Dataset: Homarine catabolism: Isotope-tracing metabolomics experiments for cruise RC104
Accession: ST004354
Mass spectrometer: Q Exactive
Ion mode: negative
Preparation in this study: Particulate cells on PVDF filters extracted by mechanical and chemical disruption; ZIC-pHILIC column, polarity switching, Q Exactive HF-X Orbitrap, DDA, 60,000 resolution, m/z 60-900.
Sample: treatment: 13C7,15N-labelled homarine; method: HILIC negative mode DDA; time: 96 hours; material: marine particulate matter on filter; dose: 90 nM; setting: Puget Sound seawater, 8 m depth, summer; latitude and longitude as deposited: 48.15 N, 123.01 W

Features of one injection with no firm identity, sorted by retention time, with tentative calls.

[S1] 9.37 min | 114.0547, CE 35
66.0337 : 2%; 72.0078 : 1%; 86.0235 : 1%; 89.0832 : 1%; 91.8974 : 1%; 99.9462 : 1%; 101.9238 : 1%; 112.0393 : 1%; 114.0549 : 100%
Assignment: Neutral losses: C2H4 to 86.0235, C3H6 to 72.0078. Small ions: 112.0393 C5H6NO2-, 86.0235 C3H4NO2-, 72.0078 C2H2NO2-, 66.0337 C4H4N-.

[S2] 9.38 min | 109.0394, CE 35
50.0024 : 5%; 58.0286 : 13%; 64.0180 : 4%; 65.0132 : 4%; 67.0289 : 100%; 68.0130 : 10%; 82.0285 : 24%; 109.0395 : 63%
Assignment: Neutral losses: HCN to 82.0285, C2H2O to 67.0289. Small ions: 82.0285 C4H4NO-, 68.0130 C3H2NO-, 67.0289 C3H3N2-.

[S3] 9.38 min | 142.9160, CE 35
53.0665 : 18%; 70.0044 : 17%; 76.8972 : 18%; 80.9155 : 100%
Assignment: Likely inorganic or metal-containing ion. Confidence 0.65.

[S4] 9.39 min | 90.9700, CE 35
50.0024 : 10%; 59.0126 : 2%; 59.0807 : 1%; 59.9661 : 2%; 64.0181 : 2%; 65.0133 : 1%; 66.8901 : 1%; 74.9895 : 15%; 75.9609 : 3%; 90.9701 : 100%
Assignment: Unknown.

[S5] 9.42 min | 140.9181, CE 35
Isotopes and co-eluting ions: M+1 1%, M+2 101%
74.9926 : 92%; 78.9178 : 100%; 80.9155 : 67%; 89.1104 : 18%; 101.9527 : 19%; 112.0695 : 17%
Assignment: Likely inorganic or metal-containing ion. Confidence 0.80.

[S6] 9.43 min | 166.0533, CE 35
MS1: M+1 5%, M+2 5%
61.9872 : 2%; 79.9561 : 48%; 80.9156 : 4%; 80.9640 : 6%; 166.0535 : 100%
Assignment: Likely inorganic or metal-containing ion. Confidence 0.80.

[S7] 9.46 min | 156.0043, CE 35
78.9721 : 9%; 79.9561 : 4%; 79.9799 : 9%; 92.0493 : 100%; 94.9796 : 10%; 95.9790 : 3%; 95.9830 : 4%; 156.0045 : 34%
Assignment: Likely inorganic or metal-containing ion. Confidence 0.80. The spectrum may be mixed.

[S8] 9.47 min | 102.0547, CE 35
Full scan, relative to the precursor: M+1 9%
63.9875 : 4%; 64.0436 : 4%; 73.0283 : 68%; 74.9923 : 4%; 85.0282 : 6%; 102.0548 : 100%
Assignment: Small ions: 85.0282 C4H5O2-, 73.0283 C3H5O2-.

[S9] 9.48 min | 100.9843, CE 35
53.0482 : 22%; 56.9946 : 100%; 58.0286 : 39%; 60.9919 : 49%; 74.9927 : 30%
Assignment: Neutral losses: CO2 to 56.9946.

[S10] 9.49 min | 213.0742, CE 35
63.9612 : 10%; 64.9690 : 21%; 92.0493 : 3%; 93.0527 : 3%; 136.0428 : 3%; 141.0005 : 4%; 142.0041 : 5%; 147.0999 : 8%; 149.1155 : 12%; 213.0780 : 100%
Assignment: Small ions: 92.0493 C6H6N-. The spectrum may be mixed.

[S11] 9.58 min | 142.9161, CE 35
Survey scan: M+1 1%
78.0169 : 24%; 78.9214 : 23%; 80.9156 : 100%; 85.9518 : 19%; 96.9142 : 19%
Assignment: Likely inorganic or metal-containing ion. Confidence 0.65.

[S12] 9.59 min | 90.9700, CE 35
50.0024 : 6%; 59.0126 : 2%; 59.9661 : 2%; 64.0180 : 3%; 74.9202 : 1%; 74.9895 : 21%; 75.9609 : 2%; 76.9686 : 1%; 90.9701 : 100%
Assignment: Not annotated.

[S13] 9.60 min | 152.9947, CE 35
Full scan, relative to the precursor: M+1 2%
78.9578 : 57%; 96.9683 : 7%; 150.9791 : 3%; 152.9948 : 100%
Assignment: Likely inorganic or metal-containing ion. Confidence 0.80.

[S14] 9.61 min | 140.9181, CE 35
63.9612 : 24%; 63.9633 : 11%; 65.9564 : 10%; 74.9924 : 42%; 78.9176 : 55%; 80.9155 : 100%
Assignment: Likely inorganic or metal-containing ion. Confidence 0.80.

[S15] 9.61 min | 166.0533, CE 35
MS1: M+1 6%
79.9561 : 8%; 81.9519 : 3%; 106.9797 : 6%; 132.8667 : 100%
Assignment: Likely inorganic or metal-containing ion. This scan alone may not settle the call. Confidence 0.78.

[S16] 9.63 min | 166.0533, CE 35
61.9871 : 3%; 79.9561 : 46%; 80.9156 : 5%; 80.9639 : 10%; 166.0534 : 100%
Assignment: Likely inorganic or metal-containing ion. Confidence 0.80.

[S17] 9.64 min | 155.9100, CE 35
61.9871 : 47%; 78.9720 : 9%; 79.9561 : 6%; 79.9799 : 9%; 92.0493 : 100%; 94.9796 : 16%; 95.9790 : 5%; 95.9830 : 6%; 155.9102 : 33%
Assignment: Likely inorganic or metal-containing ion. Confidence 0.80. The spectrum may be mixed.

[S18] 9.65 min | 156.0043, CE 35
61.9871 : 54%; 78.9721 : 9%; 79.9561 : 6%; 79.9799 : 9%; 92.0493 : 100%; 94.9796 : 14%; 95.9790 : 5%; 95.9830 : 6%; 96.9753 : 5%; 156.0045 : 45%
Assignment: Likely inorganic or metal-containing ion. Confidence 0.80. The spectrum may be mixed.

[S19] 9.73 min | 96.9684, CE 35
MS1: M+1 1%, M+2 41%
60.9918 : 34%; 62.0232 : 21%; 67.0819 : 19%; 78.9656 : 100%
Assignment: Likely inorganic or metal-containing ion. This scan alone may not settle the call. Confidence 0.78.

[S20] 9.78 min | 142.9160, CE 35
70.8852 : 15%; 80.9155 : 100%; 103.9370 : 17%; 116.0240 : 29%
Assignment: Likely inorganic or metal-containing ion. Confidence 0.65.

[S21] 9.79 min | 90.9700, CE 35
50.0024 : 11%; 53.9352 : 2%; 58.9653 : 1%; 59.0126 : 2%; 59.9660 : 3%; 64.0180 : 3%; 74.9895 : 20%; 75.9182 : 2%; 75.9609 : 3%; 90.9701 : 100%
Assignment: No annotation.

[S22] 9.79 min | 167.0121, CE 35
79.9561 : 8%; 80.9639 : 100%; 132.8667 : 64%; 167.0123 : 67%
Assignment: Likely inorganic or metal-containing ion. Confidence 0.80.

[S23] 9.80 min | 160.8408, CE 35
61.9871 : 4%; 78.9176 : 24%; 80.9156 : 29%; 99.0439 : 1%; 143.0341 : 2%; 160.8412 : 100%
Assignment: Likely inorganic or metal-containing ion. This scan alone may not settle the call. Confidence 0.78.

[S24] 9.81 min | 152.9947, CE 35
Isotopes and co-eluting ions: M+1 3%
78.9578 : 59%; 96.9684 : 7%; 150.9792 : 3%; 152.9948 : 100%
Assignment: Likely inorganic or metal-containing ion. Confidence 0.80.

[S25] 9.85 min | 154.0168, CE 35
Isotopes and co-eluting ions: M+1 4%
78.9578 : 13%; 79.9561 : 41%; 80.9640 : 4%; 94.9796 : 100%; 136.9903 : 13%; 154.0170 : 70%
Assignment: Likely inorganic or metal-containing ion. Confidence 0.80.

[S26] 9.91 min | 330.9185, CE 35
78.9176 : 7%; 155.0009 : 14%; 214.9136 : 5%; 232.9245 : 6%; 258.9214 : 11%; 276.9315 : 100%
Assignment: Likely inorganic or metal-containing ion. Confidence 0.80.

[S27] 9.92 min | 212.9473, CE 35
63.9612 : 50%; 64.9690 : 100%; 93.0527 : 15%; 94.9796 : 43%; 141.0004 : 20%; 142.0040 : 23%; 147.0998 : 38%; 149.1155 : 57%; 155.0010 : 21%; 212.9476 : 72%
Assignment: Unknown. The spectrum may be mixed.

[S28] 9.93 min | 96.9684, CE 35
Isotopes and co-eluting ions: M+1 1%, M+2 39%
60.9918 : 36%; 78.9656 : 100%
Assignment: Likely inorganic or metal-containing ion. This scan alone may not settle the call. Confidence 0.77.

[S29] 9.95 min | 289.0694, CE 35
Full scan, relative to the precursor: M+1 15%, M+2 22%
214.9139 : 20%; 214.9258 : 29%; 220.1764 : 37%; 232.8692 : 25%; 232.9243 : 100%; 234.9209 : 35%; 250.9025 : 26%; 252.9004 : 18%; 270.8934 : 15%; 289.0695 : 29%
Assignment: Likely inorganic or metal-containing ion. This scan alone may not settle the call. Confidence 0.78.

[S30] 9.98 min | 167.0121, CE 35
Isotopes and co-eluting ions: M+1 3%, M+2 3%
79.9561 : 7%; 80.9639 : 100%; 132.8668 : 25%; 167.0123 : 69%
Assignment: Likely inorganic or metal-containing ion. Confidence 0.80.

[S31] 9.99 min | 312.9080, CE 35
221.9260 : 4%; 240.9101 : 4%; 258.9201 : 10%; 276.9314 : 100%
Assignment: Likely inorganic or metal-containing ion. This scan alone may not settle the call. Confidence 0.78.

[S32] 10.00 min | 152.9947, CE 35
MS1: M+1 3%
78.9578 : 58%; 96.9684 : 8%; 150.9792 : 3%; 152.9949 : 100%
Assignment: Likely inorganic or metal-containing ion. Confidence 0.80.

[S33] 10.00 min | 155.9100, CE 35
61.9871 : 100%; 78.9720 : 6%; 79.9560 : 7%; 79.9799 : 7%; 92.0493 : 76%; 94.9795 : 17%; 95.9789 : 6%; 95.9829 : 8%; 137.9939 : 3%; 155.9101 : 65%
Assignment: Likely inorganic or metal-containing ion. Confidence 0.80. The spectrum may be mixed.

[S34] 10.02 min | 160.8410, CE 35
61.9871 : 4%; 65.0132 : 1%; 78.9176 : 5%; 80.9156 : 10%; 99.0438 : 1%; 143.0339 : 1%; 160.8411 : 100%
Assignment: Likely inorganic or metal-containing ion. Confidence 0.80.
